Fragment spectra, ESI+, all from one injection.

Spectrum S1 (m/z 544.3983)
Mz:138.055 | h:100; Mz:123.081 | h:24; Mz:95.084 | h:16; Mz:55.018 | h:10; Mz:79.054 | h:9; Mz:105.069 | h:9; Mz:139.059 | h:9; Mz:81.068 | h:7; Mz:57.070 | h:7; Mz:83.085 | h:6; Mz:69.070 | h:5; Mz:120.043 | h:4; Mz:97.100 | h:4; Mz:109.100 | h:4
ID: Tentative composition C33H54NO5+. It comes off at 240 s.
Peaks: 138.055 C7H8NO2+ | 123.081 C8H11O+ | 120.043 C7H6NO+ | 109.100 C8H13+ | 105.069 C8H9+ | 97.100 C7H13+ | 83.085 C6H11+ | 79.054 C6H7+ | 69.070 C5H9+ | 57.070 C4H9+ | 55.018 C3H3O+

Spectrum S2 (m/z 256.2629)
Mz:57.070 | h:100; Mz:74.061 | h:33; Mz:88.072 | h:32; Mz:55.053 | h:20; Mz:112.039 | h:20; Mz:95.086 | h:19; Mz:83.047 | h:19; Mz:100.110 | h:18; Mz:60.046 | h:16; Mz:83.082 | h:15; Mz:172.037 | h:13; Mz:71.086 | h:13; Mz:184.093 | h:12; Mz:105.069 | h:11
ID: Likely formula C16H33NO ([M+H]+, ion C16H34NO+). It comes off at 246 s.
Peaks: 95.086 C7H11+ (loss of C9H23NO) | 74.061 C3H8NO+ (loss of C13H26) | 71.086 C5H11+ (loss of C11H23NO) | 57.070 C4H9+ (loss of C12H25NO) | 55.053 C4H7+

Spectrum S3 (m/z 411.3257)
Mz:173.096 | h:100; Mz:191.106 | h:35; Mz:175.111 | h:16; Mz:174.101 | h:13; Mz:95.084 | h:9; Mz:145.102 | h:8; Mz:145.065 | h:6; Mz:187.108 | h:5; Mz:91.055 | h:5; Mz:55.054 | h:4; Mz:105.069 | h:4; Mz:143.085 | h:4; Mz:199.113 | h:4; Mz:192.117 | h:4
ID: The ion is C28H43O2+. Likely class: Steroids and steroid derivatives. This scan alone may not settle the call. It comes off at 251 s.
Peaks: 199.113 C14H15O+ | 191.106 C12H15O2+ | 175.111 C12H15O+ | 173.096 C12H13O+ | 145.102 C11H13+ | 145.065 C10H9O+ | 143.085 C11H11+ | 105.069 C8H9+ | 91.055 C7H7+ | 55.054 C4H7+

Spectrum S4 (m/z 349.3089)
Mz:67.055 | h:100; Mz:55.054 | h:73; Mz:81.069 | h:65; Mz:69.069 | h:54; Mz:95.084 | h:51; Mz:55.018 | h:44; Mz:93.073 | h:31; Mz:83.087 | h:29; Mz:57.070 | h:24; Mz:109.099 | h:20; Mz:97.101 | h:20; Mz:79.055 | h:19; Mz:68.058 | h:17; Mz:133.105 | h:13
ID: Tentative composition C23H41O2+. It comes off at 255 s.
Peaks: 97.101 C7H13+ | 95.084 C7H11+ | 83.087 C6H11+ | 81.069 C6H9+ | 79.055 C6H7+ | 69.069 C5H9+ | 67.055 C5H7+ | 57.070 C4H9+ | 55.054 C4H7+ | 55.018 C3H3O+

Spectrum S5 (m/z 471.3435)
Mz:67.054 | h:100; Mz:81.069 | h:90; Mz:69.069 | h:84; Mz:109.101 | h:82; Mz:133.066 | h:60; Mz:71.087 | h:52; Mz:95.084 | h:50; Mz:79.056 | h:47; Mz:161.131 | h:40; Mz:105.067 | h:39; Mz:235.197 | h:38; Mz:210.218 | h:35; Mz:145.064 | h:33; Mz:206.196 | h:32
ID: Fragments with one fitting formula: 109.101 C8H13+, 69.069 C5H9+, 67.054 C5H7+. No confident formula. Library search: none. It comes off at 239 s.

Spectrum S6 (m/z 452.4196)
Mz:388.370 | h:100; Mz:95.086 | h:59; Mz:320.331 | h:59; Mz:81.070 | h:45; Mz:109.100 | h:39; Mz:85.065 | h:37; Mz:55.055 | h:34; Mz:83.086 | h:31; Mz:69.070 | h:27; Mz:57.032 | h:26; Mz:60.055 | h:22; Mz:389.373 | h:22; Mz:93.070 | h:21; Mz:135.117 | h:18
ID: Fragments with one fitting formula: 135.117 C10H15+, 95.086 C7H11+, 93.070 C7H9+, 83.086 C6H11+, 69.070 C5H9+, 57.032 C3H5O+, 55.055 C4H7+. Tentative formulas, best first: C27H54N3O2+, score 0.13. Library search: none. It comes off at 235 s.

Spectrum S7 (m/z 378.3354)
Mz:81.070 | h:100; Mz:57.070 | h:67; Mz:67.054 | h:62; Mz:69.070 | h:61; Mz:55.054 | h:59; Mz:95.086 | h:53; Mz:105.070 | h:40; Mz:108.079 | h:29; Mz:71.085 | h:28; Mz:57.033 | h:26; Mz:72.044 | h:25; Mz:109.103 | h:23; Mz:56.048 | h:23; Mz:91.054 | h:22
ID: Tentative formulas, best first: C24H44NO2+, score 0.81. The first would be C24H43NO2 as [M+H]+. Assuming C24H44NO2+: assigned ions: 108.079 C7H10N+, 105.070 C8H9+, 95.086 C7H11+, 91.054 C7H7+, 81.070 C6H9+, 72.044 C3H6NO+, 71.085 C5H11+, 69.070 C5H9+, 67.054 C5H7+, 57.070 C4H9+, 57.033 C3H5O+, 56.048 C3H6N+, 55.054 C4H7+. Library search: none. It comes off at 243 s.

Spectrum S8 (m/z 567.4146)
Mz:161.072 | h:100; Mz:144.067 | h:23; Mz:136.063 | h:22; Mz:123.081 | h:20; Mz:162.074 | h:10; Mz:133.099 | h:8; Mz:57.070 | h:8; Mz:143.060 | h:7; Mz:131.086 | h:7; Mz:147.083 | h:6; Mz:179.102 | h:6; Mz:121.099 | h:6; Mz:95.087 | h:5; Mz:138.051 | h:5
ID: Fragments with one fitting formula: 131.086 C10H11+, 123.081 C8H11O+, 95.087 C7H11+, 57.070 C4H9+. No confident formula. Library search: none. It comes off at 254 s.

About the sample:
Species named by the depositors: Marine sponges, algae and tunicates
Study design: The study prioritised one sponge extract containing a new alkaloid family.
Sample metadata: extract: n-BuOH partition of EtOH extract; method: UPLC-QTOF MS/MS, Agilent 6545; material: marine sponge n-BuOH extract
Data set: Marine Specimens Lab
